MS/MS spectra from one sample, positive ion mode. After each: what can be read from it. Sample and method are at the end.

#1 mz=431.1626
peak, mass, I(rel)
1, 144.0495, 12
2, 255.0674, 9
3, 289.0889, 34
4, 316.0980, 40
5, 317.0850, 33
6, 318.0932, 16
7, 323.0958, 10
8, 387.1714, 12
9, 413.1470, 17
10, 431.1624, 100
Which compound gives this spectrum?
Losses from the precursor: H2O to 413.1470, CO2 to 387.1714. Formula: undetermined. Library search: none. Observed at 3.1 min.

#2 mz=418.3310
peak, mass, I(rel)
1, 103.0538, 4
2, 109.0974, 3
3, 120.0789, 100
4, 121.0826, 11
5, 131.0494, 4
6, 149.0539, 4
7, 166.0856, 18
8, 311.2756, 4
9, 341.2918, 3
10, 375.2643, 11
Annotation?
Formula: undetermined. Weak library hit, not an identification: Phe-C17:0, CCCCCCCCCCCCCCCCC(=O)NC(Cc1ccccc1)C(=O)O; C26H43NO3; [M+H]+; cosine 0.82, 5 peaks. Observed at 5.7 min.

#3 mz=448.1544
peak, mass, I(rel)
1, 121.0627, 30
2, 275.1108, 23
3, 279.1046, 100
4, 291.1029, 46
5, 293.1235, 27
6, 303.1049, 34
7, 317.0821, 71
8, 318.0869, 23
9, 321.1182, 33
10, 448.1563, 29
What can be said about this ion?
Candidate ion formulas, none certain: C21H26N3O6S+ 0.34. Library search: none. Observed at 3.8 min.

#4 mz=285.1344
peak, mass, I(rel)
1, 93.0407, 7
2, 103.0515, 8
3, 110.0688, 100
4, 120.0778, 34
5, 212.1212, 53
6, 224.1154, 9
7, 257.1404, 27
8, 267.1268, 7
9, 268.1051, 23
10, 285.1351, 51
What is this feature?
Ion formula C15H17N4O2+; adduct and structure open. Observed at 0.9 min.

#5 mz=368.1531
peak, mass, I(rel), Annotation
1, 253.0880, 8, 
2, 267.1042, 10, 
3, 291.1028, 27, C19H15O3+ loss of C2H7NO2
4, 295.0991, 9, 
5, 319.0997, 21, C20H15O4+ loss of CH7NO
6, 337.1086, 34, C20H17O5+ loss of CH5N
7, 338.1152, 8, 
8, 350.1418, 31, C21H20NO4+ loss of H2O
9, 351.1455, 8, 
10, 368.1530, 100, precursor
Annotation?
Ion formula probably C21H22NO5+. (p = 0.56). Observed at 2.1 min.

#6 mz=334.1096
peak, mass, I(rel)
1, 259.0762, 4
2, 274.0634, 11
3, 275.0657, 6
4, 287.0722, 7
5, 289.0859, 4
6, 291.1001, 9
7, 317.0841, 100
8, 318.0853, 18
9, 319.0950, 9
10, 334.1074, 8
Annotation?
Candidate ion formulas, none certain: C20H16NO4+ 0.80. Under C20H16NO4+: assigned ions: 317.0841 C20H13O4+, 291.1001 C19H15O3+, 287.0722 C19H11O3+. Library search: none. Observed at 3.4 min.

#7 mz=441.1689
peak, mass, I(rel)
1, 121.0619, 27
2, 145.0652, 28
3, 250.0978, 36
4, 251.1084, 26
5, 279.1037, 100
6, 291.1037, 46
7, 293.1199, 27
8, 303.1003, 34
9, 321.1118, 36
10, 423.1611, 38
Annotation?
Formula: undetermined. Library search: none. Observed at 4.7 min.

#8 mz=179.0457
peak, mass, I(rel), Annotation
1, 91.0512, 3, 
2, 93.0573, 2, 
3, 105.0487, 3, 
4, 107.0106, 12, 
5, 109.0265, 11, C6H5O2+ loss of C2H2N2O
6, 121.0625, 6, 
7, 127.0399, 8, 
8, 136.0521, 3, 
9, 137.0233, 100, C7H5O3+ loss of CH2N2
10, 138.0227, 10, 
What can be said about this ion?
C8H7N2O3+; most likely C8H6N2O3 as [M+H]+. No structure assigned. (p = 0.77). Observed at 0.6 min.

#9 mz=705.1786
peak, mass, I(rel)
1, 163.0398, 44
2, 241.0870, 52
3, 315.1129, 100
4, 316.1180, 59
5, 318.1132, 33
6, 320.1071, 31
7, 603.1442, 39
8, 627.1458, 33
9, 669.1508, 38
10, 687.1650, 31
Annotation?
Losses from the precursor: H2O to 687.1650, 2 H2O to 669.1508. Candidate ion formulas, none certain: C29H34N2NaO17+ 0.39. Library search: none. Observed at 3.1 min.

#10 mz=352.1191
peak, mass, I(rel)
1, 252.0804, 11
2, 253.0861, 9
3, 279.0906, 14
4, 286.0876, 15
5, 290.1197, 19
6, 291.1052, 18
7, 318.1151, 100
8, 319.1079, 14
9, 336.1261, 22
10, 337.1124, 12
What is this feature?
Ion formula probably C20H18NO5+. Observed at 2.3 min.

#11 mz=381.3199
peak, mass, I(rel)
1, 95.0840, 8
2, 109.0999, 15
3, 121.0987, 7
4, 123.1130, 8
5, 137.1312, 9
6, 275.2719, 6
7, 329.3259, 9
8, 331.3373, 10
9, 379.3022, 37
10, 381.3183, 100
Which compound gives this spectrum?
Candidate ion formulas, none certain: C27H41O+ 0.23. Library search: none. Observed at 6.2 min.

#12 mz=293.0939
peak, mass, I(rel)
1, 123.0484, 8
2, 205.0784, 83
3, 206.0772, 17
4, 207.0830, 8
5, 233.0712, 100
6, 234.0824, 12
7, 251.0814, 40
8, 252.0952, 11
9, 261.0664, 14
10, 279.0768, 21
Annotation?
Losses from the precursor: CH4O to 261.0664, C2H2O to 251.0814, C2H4O2 to 233.0712. Formula: undetermined. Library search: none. Observed at 3.6 min.

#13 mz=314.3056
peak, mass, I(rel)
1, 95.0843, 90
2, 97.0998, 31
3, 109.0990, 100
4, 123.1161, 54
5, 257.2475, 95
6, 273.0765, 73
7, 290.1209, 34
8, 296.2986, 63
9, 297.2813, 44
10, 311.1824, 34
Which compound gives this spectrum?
Ion formula probably C19H40NO2+. Observed at 5.2 min.

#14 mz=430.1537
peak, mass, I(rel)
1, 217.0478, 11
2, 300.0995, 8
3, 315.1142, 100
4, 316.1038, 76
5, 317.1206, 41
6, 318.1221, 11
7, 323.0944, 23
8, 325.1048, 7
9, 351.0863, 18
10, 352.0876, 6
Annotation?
Candidate ion formulas, none certain: C19H28NO8S+ 0.24. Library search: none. Observed at 2.8 min.

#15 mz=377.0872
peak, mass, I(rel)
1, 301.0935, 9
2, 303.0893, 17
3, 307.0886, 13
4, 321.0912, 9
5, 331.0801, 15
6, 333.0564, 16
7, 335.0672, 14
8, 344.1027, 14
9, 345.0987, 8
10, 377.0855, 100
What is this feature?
Losses from the precursor: CH2O2 to 331.0801. Formula: undetermined. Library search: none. Observed at 4.3 min.

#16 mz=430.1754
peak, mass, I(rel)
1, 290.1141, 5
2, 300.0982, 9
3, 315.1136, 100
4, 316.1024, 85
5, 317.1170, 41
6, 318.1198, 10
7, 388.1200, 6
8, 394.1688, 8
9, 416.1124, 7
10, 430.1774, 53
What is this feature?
Formula: undetermined. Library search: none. Observed at 2.8 min.

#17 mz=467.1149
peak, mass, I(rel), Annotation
1, 333.0774, 28, C20H13O5+
2, 373.0710, 10, C22H13O6+ loss of C6H6O
3, 379.0970, 16, C25H15O4+ loss of C3H4O3
4, 397.1095, 100, C25H17O5+ loss of C3H2O2
5, 398.1114, 31, 
6, 421.1078, 19, C27H17O5+ loss of CH2O2
7, 425.1046, 30, C26H17O6+ loss of C2H2O
8, 439.1188, 11, C27H19O6+ loss of CO
9, 449.1027, 15, C28H17O6+ loss of H2O
10, 467.1132, 98, precursor
Identity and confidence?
Ion formula probably C28H19O7+. (p = 0.78). Observed at 3.4 min.

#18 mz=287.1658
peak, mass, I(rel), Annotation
1, 95.0852, 31, C7H11+
2, 197.0547, 19, 
3, 198.0652, 22, 
4, 245.1562, 76, C16H21O2+ loss of C2H2O
5, 246.1085, 23, 
6, 257.0927, 34, 
7, 269.1539, 100, C18H21O2+ loss of H2O
8, 270.1580, 25, 
9, 272.1184, 19, 
10, 274.1025, 44, 
Best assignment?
Ion formula probably C18H23O3+. (p = 0.57). Observed at 4.1 min.

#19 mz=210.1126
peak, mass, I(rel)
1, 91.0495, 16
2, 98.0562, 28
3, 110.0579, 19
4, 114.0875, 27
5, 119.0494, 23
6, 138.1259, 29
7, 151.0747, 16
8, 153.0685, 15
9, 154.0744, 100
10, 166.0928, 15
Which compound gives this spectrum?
Losses from the precursor: C3H9NO2 to 119.0494. Formula: undetermined. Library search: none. Observed at 1.6 min.

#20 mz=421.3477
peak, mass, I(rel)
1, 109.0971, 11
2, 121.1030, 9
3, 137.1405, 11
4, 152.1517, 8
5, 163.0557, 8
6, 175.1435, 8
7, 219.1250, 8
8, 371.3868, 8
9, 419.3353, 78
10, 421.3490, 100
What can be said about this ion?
Low-mass fragments fit 121.1030 C9H13+. Candidate ion formulas, none certain: C30H45O+ 0.24. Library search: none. Observed at 6.5 min.

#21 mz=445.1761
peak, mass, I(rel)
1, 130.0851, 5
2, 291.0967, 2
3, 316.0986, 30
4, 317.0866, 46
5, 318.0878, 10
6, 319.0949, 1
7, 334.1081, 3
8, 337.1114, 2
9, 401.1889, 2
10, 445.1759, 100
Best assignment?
Candidate ion formulas, none certain: C26H25N2O5+ 0.18; C21H25N4O7+ 0.10. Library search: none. Observed at 3.0 min.

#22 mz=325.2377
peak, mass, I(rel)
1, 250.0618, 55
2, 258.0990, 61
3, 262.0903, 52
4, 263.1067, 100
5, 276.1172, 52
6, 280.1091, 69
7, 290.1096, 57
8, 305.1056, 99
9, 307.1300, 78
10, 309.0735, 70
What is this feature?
Ion formula probably C17H34NaO4+. This ion alone may not settle the call. Some main peaks are unassigned, so the spectrum may be mixed. Observed at 4.7 min.

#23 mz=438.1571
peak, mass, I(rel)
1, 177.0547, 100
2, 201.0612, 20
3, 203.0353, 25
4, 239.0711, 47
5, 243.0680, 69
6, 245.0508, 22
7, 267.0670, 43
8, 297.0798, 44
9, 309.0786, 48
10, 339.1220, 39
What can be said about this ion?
Candidate ion formulas, none certain: C16H28N3O9S+ 0.14. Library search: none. Observed at 2.0 min.

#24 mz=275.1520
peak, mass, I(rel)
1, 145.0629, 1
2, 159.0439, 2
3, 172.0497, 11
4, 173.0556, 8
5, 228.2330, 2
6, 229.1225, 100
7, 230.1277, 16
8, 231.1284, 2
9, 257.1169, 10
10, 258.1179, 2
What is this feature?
Candidate ion formulas, none certain: C14H19N4O2+ 0.80. Top candidate: [M+H]+ of C14H18N4O2. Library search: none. Observed at 3.5 min.

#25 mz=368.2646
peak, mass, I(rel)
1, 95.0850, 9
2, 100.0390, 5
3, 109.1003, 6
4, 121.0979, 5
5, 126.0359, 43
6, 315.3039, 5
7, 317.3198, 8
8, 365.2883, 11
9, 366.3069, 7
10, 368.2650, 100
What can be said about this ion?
Candidate ion formulas, none certain: C21H38NO2S+ 0.15. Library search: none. Observed at 6.0 min.

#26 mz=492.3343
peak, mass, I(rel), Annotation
1, 211.1478, 5, C16H19+
2, 215.1786, 6, C16H23+
3, 304.1919, 6, C18H26NO3+
4, 321.2588, 27, 
5, 322.2588, 6, C16H36NO5+
6, 339.2707, 50, C24H35O+
7, 340.2744, 14, 
8, 414.3020, 100, C26H40NO3+ loss of C2H6O3
9, 415.3037, 27, 
10, 416.3081, 5, 
What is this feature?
C28H46NO6+; most likely C28H45NO6 as [M+H]+. No structure assigned. Class: Steroids and steroid derivatives. (p = 0.82). Observed at 4.0 min.
Structure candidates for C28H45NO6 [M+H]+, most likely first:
  CC(=O)OC1CCC2(C)C(C1)CC(O)C1C2CCC2(C)C(C(C)CCC(=O)NCC(=O)O)CCC12 (in silico): 8%
  CC(=O)OC1CCC2(C)C(CCC3C2CC(O)C2(C)C(C(C)CCC(=O)NCC(=O)O)CCC32)C1 (in silico): 3%
  something else: 89%

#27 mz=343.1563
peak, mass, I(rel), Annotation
1, 197.0648, 6, 
2, 215.0688, 7, C13H11O3+
3, 225.0553, 31, C14H9O3+
4, 226.0632, 10, 
5, 241.0878, 40, C15H13O3+
6, 242.0932, 6, 
7, 243.0671, 100, C14H11O4+
8, 244.0705, 18, 
9, 283.1309, 7, C18H19O3+ loss of C2H4O2
10, 294.1187, 4, 
Which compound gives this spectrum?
C20H23O5+; most likely C20H22O5 as [M+H]+. No structure assigned. (p = 0.82). Observed at 3.8 min.

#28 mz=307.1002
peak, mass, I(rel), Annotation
1, 259.0781, 5, C18H11O2+ loss of CH4O2
2, 261.0925, 10, C18H13O2+ loss of CH2O2
3, 263.0724, 13, C17H11O3+ loss of C2H4O
4, 264.0788, 5, 
5, 277.0885, 10, C18H13O3+ loss of CH2O
6, 287.0723, 7, 
7, 289.0880, 100, C19H13O3+ loss of H2O
8, 290.0907, 17, 
9, 305.0834, 9, 
10, 307.0980, 19, precursor
What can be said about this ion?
C19H15O4+; most likely C19H14O4 as [M+H]+. No structure assigned. (p = 0.77). Observed at 3.0 min.

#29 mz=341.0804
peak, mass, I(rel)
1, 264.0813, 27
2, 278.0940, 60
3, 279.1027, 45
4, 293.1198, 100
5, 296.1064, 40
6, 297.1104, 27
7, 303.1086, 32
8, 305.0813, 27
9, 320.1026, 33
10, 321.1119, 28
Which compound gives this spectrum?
Ion formula C20H14NaO4+; adduct and structure open. This ion alone may not settle the call. Some main peaks are unassigned, so the spectrum may be mixed. Observed at 4.3 min.

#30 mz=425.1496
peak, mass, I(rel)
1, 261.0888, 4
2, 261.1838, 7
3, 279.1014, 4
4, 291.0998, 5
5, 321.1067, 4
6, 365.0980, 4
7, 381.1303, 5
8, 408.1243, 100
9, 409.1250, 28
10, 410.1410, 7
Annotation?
Candidate ion formulas, none certain: C21H26KN2O5+ 0.44; C22H25N4OS2+ 0.32; C24H22N2NaO4+ 0.08. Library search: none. Observed at 3.6 min.

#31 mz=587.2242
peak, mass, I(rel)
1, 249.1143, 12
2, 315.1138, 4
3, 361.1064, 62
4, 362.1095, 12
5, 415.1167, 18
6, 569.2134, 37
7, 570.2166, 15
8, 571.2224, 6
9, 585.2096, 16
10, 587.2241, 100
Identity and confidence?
Losses from the precursor: H2O to 569.2134. Candidate ion formulas, none certain: C29H35N2O11+ 0.19. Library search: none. Observed at 4.2 min.

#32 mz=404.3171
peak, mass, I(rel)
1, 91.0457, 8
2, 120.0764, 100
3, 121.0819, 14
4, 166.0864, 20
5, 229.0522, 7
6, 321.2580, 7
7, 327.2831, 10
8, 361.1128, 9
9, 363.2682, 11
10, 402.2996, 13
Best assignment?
Formula: undetermined. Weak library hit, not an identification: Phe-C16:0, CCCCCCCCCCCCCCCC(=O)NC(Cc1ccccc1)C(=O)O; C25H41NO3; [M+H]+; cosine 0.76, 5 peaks. Observed at 5.6 min.

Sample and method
Organism: Streptomyces sp. QL37
Acquired on: microTOF LC
Preparation in this study: Culture extracts diluted 1:10 and analysed by microTOF LC-MS; media controls diluted 1:10 or 1:100.
Study design: Extracts of Streptomyces sp. QL37 wild type, lug gene mutants and strains with lug genes expressed from an ermE promoter were grown on MM and R5 media and analysed alongside media controls and a lugdunomycin standard. The design tests the role of lug genes in lugdunomycin production.
This injection: medium: R5 medium; genotype: overexpression of SARP under ermE promoter
Title: Streptomyces species QL37 standards
Accession: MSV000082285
